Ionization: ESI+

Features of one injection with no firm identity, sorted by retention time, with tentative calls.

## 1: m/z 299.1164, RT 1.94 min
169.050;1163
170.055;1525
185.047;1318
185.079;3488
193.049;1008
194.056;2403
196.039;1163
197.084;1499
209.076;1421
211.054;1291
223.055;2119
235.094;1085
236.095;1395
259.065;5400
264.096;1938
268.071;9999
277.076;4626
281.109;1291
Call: Formula: undetermined. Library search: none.

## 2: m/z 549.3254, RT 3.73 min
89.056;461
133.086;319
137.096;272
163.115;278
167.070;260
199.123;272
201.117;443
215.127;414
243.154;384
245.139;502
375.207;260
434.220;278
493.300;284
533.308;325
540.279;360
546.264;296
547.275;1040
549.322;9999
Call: Small ions: 137.096 C9H13O+, 133.086 C6H13O3+. Commonly read as 133.086 (polyethylene glycol unit), though other structures fit. Formula: undetermined. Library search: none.

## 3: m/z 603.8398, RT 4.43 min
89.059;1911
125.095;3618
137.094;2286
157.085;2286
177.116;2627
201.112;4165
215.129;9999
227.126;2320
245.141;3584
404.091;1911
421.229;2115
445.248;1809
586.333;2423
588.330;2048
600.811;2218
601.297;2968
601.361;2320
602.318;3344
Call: Formula: undetermined. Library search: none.

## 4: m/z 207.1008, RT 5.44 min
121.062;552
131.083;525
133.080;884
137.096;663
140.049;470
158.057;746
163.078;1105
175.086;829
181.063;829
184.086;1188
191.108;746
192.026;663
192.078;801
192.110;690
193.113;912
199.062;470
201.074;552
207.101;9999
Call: Tentative composition C12H15O3+. May be an in-source fragment.

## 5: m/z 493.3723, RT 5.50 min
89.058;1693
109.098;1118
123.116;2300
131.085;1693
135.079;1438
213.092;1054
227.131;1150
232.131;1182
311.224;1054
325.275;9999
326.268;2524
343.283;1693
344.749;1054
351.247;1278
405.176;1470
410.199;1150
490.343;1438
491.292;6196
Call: Small ions: 131.085 C10H11+, 123.116 C9H15+. Formula: undetermined. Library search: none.

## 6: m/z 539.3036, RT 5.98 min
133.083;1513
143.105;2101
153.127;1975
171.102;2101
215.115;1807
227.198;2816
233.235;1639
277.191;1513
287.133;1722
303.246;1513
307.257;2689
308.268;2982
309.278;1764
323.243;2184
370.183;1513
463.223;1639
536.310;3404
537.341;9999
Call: Small ions: 171.102 C9H15O3+, 153.127 C10H17O+. Formula: undetermined. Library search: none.

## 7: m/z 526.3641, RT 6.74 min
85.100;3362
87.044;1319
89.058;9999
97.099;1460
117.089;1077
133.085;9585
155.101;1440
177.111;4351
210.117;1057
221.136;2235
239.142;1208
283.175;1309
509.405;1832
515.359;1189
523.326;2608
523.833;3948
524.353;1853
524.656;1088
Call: Small ions: 87.044 C4H7O2+. Formula: undetermined. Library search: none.

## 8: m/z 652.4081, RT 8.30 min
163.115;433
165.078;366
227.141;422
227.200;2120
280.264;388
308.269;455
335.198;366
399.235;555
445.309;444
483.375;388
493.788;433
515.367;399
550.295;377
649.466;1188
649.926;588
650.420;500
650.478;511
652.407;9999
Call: Formula: undetermined. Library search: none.
